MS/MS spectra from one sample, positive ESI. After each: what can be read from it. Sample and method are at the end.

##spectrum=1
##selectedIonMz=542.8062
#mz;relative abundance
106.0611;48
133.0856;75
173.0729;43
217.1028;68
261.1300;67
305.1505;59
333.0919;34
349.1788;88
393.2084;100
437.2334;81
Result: Fragments with one fitting formula: 133.0856 C6H13O3+. Commonly read as 133.0856 (polyethylene glycol unit), though other structures fit. No formula scored well. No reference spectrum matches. Retention 222 s.

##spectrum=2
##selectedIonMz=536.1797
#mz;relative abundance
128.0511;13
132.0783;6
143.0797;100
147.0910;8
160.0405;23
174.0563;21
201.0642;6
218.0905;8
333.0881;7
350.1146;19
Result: [M+H]+ of C23H29N5O8S; a weak lead is CCN1CCN(C(=O)NC(C(=O)NC(C(=O)O)C2NC(C(=O)O)C(C)(C)S2)c2ccccc2)C(=O)C1=O or something close to it. Likely class: Carboxylic acids and derivatives. Estimated probability 0.68. Retention 223 s.
Fragment ions: 128.0511 C6H10NS+ | 143.0797 C6H11N2O2+ | 147.0910 C9H11N2+ | 174.0563 C7H12NO2S+ | 218.0905 C11H12N3O2+ | 333.0881 C16H17N2O4S+ | 350.1146 C16H20N3O4S+
Ranked candidates for C23H29N5O8S [M+H]+: CCN1CCN(C(=O)NC(C(=O)NC(C(=O)O)C2NC(C(=O)O)C(C)(C)S2)c2ccccc2)C(=O)C1=O: 68% | other: 32%

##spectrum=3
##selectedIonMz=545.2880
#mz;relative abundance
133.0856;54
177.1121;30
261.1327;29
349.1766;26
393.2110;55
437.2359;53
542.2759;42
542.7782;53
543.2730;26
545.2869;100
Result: Fragments with one fitting formula: 133.0856 C6H13O3+. Commonly read as 133.0856 (polyethylene glycol unit), though other structures fit. No formula scored well. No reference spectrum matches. Retention 224 s.

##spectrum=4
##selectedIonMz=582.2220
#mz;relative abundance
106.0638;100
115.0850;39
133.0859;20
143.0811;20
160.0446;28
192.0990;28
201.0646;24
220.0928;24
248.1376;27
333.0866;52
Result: Ion C25H36N5O9S+, likely [M+H]+ of C25H35N5O9S; structure open. Estimated probability 0.72. Retention 226 s.
Fragment ions: 106.0638 C7H8N+ | 115.0850 C5H11N2O+ | 133.0859 C6H13O3+ | 143.0811 C6H11N2O2+ | 248.1376 C13H18N3O2+ | 333.0866 C16H17N2O4S+
Ranked candidates for C25H35N5O9S [M+H]+: CCOC(=O)C(NC(=O)C(NC(=O)NCCN(CC)C(=O)C(=O)O)c1ccccc1)C1NC(C(=O)O)C(C)(C)S1 (in silico): 15% | other: 85%

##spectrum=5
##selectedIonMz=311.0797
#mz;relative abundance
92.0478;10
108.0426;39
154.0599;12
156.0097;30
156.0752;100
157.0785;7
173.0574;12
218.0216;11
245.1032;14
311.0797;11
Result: Likely Sulfadimethoxine, COc1cc(NS(=O)(=O)c2ccc(N)cc2)nc(OC)n1 (C12H14N4O4S, [M+H]+). Likely class: Benzene and substituted derivatives. Estimated probability 0.78. Retention 228 s.
Fragment ions: 92.0478 C6H6N+ | 108.0426 C6H6NO+ | 154.0599 C6H8N3O2+ | 156.0097 C6H6NO2S+ | 156.0752 C6H10N3O2+ | 218.0216 C6H8N3O4S+ | 311.0797 C12H15N4O4S+ precursor
Ranked candidates for C12H14N4O4S [M+H]+: Sulfadimethoxine, COc1cc(NS(=O)(=O)c2ccc(N)cc2)nc(OC)n1: 78% | sulphamoprine, COc1cc(OC)nc(NS(=O)(=O)c2ccc(N)cc2)n1: 9% | Sulfadoxine, COc1ncnc(NS(=O)(=O)c2ccc(N)cc2)c1OC: 5% | other: 8%

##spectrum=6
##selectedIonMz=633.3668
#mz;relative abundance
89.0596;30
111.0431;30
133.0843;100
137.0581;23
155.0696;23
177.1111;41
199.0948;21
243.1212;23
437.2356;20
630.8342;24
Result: Fragments with one fitting formula: 155.0696 C8H11O3+, 89.0596 C4H9O2+. Commonly read as 89.0596 (polyethylene glycol unit), though other structures fit. No formula scored well. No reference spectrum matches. Retention 234 s.

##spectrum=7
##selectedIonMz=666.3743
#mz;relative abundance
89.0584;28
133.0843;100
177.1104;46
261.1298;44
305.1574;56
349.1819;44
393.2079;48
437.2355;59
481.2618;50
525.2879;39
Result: Fragments with one fitting formula: 89.0584 C4H9O2+. Commonly read as 89.0584 (polyethylene glycol unit), though other structures fit. No formula scored well. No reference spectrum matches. Retention 237 s.

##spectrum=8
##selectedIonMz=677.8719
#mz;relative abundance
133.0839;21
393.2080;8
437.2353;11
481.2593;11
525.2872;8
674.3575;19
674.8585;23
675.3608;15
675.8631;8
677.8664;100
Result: No formula scored well. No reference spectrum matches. Retention 238 s.

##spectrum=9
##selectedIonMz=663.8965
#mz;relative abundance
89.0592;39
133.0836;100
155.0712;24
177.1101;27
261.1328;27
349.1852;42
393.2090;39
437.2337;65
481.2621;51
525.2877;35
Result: Fragments with one fitting formula: 89.0592 C4H9O2+. Commonly read as 89.0592 (polyethylene glycol unit), though other structures fit. No formula scored well. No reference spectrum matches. Retention 238 s.

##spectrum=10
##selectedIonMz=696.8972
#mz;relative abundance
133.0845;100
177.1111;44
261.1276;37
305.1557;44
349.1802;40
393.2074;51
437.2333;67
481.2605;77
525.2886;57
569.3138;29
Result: No formula scored well. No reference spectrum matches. Retention 240 s.

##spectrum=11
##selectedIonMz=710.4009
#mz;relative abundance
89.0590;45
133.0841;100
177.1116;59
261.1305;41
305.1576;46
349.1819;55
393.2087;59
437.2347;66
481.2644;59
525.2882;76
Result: Fragments with one fitting formula: 89.0590 C4H9O2+. Commonly read as 89.0590 (polyethylene glycol unit), though other structures fit. No formula scored well. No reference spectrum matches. Retention 242 s.

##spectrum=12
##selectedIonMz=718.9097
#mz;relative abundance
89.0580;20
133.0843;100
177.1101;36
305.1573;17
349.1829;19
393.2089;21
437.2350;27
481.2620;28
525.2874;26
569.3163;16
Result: Fragments with one fitting formula: 89.0580 C4H9O2+. Commonly read as 89.0580 (polyethylene glycol unit), though other structures fit. No formula scored well. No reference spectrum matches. Retention 243 s.

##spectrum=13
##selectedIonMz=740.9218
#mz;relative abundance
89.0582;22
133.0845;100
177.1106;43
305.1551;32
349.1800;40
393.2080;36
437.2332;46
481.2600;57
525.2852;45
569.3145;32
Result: Fragments with one fitting formula: 89.0582 C4H9O2+. Commonly read as 89.0582 (polyethylene glycol unit), though other structures fit. No formula scored well. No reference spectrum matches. Retention 243 s.

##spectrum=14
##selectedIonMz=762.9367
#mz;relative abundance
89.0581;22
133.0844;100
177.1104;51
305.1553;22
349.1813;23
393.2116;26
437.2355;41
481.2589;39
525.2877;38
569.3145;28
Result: Fragments with one fitting formula: 89.0581 C4H9O2+. Commonly read as 89.0581 (polyethylene glycol unit), though other structures fit. No formula scored well. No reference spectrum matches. Retention 244 s.

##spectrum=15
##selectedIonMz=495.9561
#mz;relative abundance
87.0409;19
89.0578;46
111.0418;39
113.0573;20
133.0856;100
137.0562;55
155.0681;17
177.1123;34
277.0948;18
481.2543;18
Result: Fragments with one fitting formula: 133.0856 C6H13O3+. Commonly read as 133.0856 (polyethylene glycol unit), though other structures fit. No formula scored well. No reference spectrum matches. Retention 245 s.

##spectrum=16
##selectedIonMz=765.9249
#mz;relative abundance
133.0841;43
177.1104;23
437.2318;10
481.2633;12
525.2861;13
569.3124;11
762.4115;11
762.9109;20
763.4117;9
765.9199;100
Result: No formula scored well. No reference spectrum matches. Retention 246 s.

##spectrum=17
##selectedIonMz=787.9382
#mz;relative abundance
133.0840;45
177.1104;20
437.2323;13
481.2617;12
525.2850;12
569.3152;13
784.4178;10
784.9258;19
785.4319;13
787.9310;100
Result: No formula scored well. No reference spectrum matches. Retention 248 s.

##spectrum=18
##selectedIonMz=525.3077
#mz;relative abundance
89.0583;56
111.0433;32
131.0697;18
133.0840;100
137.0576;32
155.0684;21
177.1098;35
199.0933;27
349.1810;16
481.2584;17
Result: Fragments with one fitting formula: 131.0697 C6H11O3+, 89.0583 C4H9O2+. Commonly read as 89.0583 (polyethylene glycol unit), though other structures fit. No formula scored well. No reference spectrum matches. Retention 248 s.

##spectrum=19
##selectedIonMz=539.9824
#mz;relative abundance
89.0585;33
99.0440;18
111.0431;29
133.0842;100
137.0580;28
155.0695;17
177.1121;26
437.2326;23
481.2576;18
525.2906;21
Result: Best ion formula, uncertain: C18H16BrClN7O4S+. Retention 250 s.

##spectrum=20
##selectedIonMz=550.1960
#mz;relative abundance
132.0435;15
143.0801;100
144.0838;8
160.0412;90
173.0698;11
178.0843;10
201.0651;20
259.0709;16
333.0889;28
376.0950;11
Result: [M+H]+ of C24H31N5O8S; a weak lead is CCN1CCN(C(=O)NC(C(=O)NC(C(=O)OC)C2NC(C(=O)O)C(C)(C)S2)c2ccccc2)C(=O)C1=O or something close to it. Likely class: Carboxylic acids and derivatives. Estimated probability 0.64. Retention 254 s.
Fragment ions: 132.0435 C8H6NO+ | 143.0801 C6H11N2O2+ | 160.0412 C6H10NO2S+ | 173.0698 C10H9N2O+ | 178.0843 C10H12NO2+ | 201.0651 C11H9N2O2+ | 333.0889 C16H17N2O4S+
Ranked candidates for C24H31N5O8S [M+H]+: CCN1CCN(C(=O)NC(C(=O)NC(C(=O)OC)C2NC(C(=O)O)C(C)(C)S2)c2ccccc2)C(=O)C1=O: 64% | other: 36%

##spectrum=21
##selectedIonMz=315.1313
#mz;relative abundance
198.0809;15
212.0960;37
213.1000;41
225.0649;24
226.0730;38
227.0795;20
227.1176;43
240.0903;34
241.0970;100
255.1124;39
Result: Best ion formula, uncertain: C17H19N2O4+. This scan alone may not settle the call. Retention 260 s.

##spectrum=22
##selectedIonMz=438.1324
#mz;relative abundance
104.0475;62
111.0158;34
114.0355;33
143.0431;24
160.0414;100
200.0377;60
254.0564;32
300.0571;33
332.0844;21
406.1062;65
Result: Ion C19H24N3O7S+, likely [M+H]+ of C19H23N3O7S; structure open. Estimated probability 0.87. Retention 264 s.
Fragment ions: 114.0355 C5H8NS+ | 143.0431 C5H7N2O3+ | 160.0414 C6H10NO2S+ | 200.0377 C11H8N2S+• | 300.0571 C14H10N3O5+ | 332.0844 C15H14N3O6+ | 406.1062 C18H20N3O6S+

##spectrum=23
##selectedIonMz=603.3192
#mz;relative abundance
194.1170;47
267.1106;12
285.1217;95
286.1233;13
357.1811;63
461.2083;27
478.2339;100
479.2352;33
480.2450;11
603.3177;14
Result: Ion C34H43N4O6+, likely [M+H]+ of C34H42N4O6; structure open. Likely class: Tetrapyrroles and derivatives. Estimated probability 0.71. Retention 264 s.
Fragment ions: 194.1170 C11H16NO2+ | 267.1106 C16H15N2O2+ | 285.1217 C16H17N2O3+ | 357.1811 C25H25O2+ | 461.2083 C32H29O3+ | 478.2339 C32H32NO3+ | 480.2450 C27H34N3O5+ | 603.3177 C34H43N4O6+ precursor

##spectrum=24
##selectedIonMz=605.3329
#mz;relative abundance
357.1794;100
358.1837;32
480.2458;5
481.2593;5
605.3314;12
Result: Ion C34H45N4O6+, likely [M+H]+ of C34H44N4O6; structure open. Likely class: Tetrapyrroles and derivatives. Estimated probability 0.77. Retention 267 s.
Fragment ions: 357.1794 C20H25N2O4+ | 480.2458 C27H34N3O5+ | 605.3314 C34H45N4O6+ precursor
Ranked candidates for C34H44N4O6 [M+H]+: C=CC1=C(C)C(Cc2[nH]c(CC3N=C(CC4NC(=O)C(C)C4=CC)C(C)=C3CCC(=O)O)c(CCC(=O)OC)c2C)NC1=O: 14% | other: 86%

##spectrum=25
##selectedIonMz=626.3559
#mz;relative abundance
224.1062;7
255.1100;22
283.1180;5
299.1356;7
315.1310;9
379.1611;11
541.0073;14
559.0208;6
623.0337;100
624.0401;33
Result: Best ion formula, uncertain: C32H52NO11+. This scan alone may not settle the call. Some main peaks are unassigned, so the spectrum may be mixed. Retention 268 s.

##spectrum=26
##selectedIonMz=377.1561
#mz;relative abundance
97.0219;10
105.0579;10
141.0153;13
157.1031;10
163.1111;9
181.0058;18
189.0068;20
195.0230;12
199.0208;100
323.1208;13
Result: Ion C18H26NaO7+, likely [M+Na]+ of C18H26O7; structure open. This scan alone may not settle the call. Estimated probability 0.71. Retention 270 s.
Fragment ions: 141.0153 C4H6NaO4+ | 163.1111 C11H15O+
Ranked candidates for C18H26O7 [M+Na]+: Propofol .beta.-Glucuronide, CC(C)c1cccc(C(C)C)c1OC1OC(C(=O)O)C(O)C(O)C1O: 25% | other: 75%

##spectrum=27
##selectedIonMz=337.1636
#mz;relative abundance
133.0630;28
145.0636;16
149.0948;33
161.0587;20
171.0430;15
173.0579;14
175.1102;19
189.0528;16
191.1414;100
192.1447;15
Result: Ion C18H25O6+, likely [M+H]+ of C18H24O6; structure open. Estimated probability 0.86. Retention 271 s.
Fragment ions: 133.0630 C9H9O+ | 145.0636 C10H9O+ | 149.0948 C10H13O+ | 161.0587 C10H9O2+ | 171.0430 C11H7O2+ | 173.0579 C11H9O2+ | 175.1102 C12H15O+ | 189.0528 C11H9O3+ | 191.1414 C13H19O+

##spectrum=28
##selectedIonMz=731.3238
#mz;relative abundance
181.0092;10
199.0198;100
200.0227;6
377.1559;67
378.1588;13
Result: Best ion formula, uncertain: C36H52NaO14+. Estimated probability 0.79. Retention 272 s.
Fragment ions: 181.0092 C6H6NaO5+ | 199.0198 C6H8NaO6+

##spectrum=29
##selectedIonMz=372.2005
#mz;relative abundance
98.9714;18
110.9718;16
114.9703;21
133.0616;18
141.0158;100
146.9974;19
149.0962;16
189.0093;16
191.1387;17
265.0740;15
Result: The ion is C18H30NO7+. This scan alone may not settle the call. Some main peaks are unassigned, so the spectrum may be mixed. Retention 272 s.

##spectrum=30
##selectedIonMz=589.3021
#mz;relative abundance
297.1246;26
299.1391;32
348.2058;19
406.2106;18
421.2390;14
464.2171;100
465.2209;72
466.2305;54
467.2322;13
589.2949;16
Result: Ion C33H41N4O6+, likely [M+H]+ of C33H40N4O6; structure open. Likely class: Tetrapyrroles and derivatives. Estimated probability 0.84. Retention 277 s.
Fragment ions: 297.1246 C22H17O+ | 421.2390 C21H33N4O5+ | 465.2209 C28H33O6+ | 466.2305 C26H32N3O5+ | 589.2949 C33H41N4O6+ precursor
Ranked candidates for C33H40N4O6 [M+H]+: CC=C1C(=CC2=NC(=Cc3[nH]c(CC4NC(=O)C(CC)=C4C)c(C)c3CCC(=O)O)C(CCC(=O)O)=C2C)NC(=O)C1C (in silico): 13% | other: 87%

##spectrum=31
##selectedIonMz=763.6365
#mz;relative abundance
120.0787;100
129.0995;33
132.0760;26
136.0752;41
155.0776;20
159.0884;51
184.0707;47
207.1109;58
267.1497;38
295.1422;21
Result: Fragments with one fitting formula: 136.0752 C8H10NO+. Commonly read as 136.0752 (tyrosine immonium), though other structures fit. No formula scored well. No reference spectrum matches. Retention 279 s.

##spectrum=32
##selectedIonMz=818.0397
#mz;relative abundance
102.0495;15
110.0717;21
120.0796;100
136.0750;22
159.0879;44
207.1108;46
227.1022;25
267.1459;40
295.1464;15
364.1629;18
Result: Fragments with one fitting formula: 136.0750 C8H10NO+, 120.0796 C8H10N+. Commonly read as 136.0750 (tyrosine immonium), 120.0796 (phenylalanine immonium), though other structures fit. No formula scored well. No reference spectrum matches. Retention 279 s.

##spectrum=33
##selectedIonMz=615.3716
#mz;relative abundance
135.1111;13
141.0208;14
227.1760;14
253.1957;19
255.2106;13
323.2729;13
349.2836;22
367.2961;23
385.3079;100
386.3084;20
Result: The ion is C32H55O11+. This scan alone may not settle the call. Retention 285 s.

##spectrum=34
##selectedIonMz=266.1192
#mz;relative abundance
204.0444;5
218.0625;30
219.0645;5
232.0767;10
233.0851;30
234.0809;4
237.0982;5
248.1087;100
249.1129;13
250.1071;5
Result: Ion C14H20NO2S+, likely [M+H]+ of C14H19NO2S; structure open. Estimated probability 0.86. Retention 288 s.
Fragment ions: 218.0625 C12H12NOS+ | 232.0767 C13H14NOS+ | 233.0851 C13H15NOS+• | 248.1087 C14H18NOS+

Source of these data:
Species: Homo sapiens
Instrument: maXis
Study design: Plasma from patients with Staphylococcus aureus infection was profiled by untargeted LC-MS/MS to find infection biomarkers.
Material: plasma
Title: S aureus infection biomarkers
Accession: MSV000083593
